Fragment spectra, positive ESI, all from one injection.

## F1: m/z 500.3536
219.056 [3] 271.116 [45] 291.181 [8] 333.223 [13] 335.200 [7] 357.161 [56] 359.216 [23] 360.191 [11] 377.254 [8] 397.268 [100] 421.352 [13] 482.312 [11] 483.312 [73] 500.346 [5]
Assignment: The ion is C27H50NO7+. A better scan would help confirm this. Some main peaks are unassigned, so the spectrum may be mixed. tR 1032 s.

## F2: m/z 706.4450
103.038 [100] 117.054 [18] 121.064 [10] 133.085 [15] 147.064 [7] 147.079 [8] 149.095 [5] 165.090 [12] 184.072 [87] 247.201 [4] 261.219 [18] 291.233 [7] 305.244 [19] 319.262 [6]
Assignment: Fragments with one fitting formula: 165.090 C10H13O2+, 133.085 C6H13O3+, 121.064 C8H9O+, 117.054 C5H9O3+, 103.038 C4H7O3+. No confident formula. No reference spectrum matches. tR 1034 s.

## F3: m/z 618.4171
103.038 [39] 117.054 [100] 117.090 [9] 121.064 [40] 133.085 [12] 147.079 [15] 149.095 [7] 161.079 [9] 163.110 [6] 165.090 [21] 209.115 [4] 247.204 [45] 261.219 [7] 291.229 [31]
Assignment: Tentatively CCCCCCCCCc1ccc(OCCOCCOCCOCCOCCOCCOCCOCC(=O)OC)cc1 or a related isomer (C32H56O10, [M+NH4]+). tR 1035 s.
Possible structures for C32H56O10 [M+NH4]+ (probability): CCCCCCCCCc1ccc(OCCOCCOCCOCCOCCOCCOCCOCC(=O)OC)cc1 (0.35); CCCCCCCCCc1ccc(OCCOCCOCCOCCOCCOCCOCCOCCC(=O)O)cc1 (0.23); something else (0.42)
Fragment ions: 291.229 = C19H31O2+; 261.219 = C18H29O+; 247.204 = C17H27O+; 165.090 = C10H13O2+; 163.110 = C11H15O+; 161.079 = C7H13O4+; 149.095 = C10H13O+; 147.079 = C10H11O+; 133.085 = C6H13O3+; 121.064 = C8H9O+; 117.090 = C6H13O2+; 117.054 = C5H9O3+; 103.038 = C4H7O3+

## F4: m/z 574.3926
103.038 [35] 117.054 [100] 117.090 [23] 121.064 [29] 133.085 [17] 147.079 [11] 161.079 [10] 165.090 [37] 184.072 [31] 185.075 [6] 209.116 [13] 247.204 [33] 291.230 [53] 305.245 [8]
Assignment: Fragments with one fitting formula: 133.085 C6H13O3+, 121.064 C8H9O+, 117.090 C6H13O2+, 117.054 C5H9O3+, 103.038 C4H7O3+. Possible markers: 133.085 (polyethylene glycol unit). No confident formula. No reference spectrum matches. tR 1059 s.

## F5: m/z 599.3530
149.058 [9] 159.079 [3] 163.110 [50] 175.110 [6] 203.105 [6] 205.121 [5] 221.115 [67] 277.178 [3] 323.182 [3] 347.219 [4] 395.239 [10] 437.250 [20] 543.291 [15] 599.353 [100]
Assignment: Mass differences fit C4H8 to 543.291. Formula candidates: C35H51O8+, score 0.80. If right, neutral C35H50O8, [M+H]+. If C35H51O8+: fragment formulas: 543.291 C31H43O8+, 437.250 C24H37O7+, 395.239 C22H35O6+, 347.219 C21H31O4+, 277.178 C17H25O3+, 221.115 C13H17O3+, 205.121 C13H17O2+, 203.105 C13H15O2+, 175.110 C12H15O+, 163.110 C11H15O+, 149.058 C9H9O2+. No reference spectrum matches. tR 1060 s.

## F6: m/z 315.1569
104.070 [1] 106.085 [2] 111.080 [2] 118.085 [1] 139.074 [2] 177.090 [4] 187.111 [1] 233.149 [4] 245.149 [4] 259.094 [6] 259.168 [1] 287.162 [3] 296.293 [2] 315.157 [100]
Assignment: Tentative composition C19H23O4+. A better scan would help confirm this. tR 1063 s.
Fragment ions: 315.157 = C19H23O4+ (precursor); 287.162 = C18H23O3+ (CO lost); 259.168 = C17H23O2+ (C2O2 lost); 259.094 = C15H15O4+ (C4H8 lost); 187.111 = C13H15O+; 177.090 = C11H13O2+; 139.074 = C8H11O2+; 111.080 = C7H11O+

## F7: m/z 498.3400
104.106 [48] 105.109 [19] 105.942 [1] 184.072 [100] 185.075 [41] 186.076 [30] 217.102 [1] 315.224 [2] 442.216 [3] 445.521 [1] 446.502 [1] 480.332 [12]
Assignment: Tentative composition C24H51NO7P+. What was isolated is the M+2 isotope of that ion. tR 1065 s.

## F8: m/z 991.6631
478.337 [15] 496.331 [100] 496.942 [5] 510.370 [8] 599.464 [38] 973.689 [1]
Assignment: The ion is C48H101N2O14P2+. A better scan would help confirm this. tR 1068 s.
Fragment ions: 599.464 = C30H69N2O5P2+; 510.370 = C36H48NO+

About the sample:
Source: Homo sapiens
Acquired on: LTQ Orbitrap Velos
Preparation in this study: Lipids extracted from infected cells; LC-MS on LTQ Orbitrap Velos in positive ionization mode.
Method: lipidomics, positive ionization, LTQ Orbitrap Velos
Dose: MOI 5
Material: cells
Time: 24 h post-infection
Strain: 2B4
Treatment: mock infection
Project: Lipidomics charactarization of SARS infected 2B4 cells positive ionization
